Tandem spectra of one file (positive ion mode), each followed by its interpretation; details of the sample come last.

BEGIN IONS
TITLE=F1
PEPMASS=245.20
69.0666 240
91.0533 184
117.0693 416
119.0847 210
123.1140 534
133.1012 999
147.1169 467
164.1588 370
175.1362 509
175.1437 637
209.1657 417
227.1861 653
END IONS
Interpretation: Likely inorganic or metal-containing ion. This scan alone may not settle the call. RT 852 s.

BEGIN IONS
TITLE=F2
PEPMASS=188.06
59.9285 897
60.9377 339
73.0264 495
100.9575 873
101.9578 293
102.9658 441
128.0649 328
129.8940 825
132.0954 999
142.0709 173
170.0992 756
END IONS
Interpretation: Likely inorganic or metal-containing ion. This scan alone may not settle the call. RT 853 s.

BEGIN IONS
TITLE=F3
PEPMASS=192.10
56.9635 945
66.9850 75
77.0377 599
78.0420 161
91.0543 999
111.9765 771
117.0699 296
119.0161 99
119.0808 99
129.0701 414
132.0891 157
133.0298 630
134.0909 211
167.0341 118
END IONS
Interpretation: By mass alone: 117.0699 C9H9+, 91.0543 C7H7+. Often a marker: 91.0543 (benzyl or tropylium); isomers are possible. RT 853 s.

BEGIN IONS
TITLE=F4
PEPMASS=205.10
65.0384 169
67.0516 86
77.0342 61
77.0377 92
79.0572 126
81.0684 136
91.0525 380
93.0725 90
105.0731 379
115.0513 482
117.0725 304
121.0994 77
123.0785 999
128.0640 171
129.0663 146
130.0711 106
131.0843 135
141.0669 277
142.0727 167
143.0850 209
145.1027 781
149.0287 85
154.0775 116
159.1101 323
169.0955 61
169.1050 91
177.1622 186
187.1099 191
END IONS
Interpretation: By mass alone: 129.0663 C5H9N2O2+, 65.0384 C5H5+. RT 854 s.

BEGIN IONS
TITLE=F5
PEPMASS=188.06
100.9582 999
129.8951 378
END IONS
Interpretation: Likely inorganic or metal-containing ion. This scan alone may not settle the call. RT 855 s.

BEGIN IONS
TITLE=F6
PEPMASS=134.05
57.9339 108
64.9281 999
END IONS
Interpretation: Likely inorganic or metal-containing ion. This scan alone may not settle the call. RT 858 s.

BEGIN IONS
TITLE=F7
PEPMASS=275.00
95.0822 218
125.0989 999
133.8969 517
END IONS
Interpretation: Likely inorganic or metal-containing ion. This scan alone may not settle the call. RT 860 s.

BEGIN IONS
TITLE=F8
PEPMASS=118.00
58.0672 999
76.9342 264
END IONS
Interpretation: Likely inorganic or metal-containing ion. This scan alone may not settle the call. RT 861 s.

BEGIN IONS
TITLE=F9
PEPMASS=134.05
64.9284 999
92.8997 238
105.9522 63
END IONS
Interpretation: Likely inorganic or metal-containing ion. This scan alone may not settle the call. RT 863 s.

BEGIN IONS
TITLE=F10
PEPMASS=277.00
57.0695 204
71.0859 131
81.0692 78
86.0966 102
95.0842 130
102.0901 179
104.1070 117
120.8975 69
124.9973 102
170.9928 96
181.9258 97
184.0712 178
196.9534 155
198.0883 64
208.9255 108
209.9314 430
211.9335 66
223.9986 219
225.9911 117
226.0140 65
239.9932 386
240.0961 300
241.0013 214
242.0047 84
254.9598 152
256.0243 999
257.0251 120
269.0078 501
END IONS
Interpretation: By mass alone: 71.0859 C5H11+, 57.0695 C4H9+. RT 864 s.

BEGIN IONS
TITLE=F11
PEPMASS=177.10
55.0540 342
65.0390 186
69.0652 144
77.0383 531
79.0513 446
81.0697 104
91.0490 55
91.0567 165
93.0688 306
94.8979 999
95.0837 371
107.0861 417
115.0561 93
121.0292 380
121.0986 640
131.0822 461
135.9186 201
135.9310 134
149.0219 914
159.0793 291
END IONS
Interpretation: By mass alone: 81.0697 C6H9+, 77.0383 C6H5+, 65.0390 C5H5+, 55.0540 C4H7+. RT 869 s.

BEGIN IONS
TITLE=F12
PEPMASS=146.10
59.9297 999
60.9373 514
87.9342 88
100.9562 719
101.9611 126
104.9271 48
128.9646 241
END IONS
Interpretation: Likely inorganic or metal-containing ion. RT 871 s.

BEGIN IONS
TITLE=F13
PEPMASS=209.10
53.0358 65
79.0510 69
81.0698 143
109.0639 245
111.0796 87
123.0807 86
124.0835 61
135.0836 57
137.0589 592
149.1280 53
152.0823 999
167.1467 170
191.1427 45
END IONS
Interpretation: By mass alone: 123.0807 C8H11O+, 81.0698 C6H9+. RT 872 s.

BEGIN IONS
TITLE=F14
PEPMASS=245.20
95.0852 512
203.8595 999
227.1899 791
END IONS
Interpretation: Likely inorganic or metal-containing ion. This scan alone may not settle the call. RT 875 s.

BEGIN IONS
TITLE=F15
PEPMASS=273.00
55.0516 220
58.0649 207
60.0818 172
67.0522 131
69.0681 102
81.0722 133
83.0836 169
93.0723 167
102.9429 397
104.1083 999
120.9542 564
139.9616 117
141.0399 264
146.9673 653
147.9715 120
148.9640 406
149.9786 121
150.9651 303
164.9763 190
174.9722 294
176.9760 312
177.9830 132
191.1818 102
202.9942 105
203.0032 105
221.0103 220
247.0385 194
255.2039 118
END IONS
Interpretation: Likely inorganic or metal-containing ion. This scan alone may not settle the call. RT 878 s.

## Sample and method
Sample origin: Mus musculus
MS platform: ABI Sciex 5600 TripleTOF
Study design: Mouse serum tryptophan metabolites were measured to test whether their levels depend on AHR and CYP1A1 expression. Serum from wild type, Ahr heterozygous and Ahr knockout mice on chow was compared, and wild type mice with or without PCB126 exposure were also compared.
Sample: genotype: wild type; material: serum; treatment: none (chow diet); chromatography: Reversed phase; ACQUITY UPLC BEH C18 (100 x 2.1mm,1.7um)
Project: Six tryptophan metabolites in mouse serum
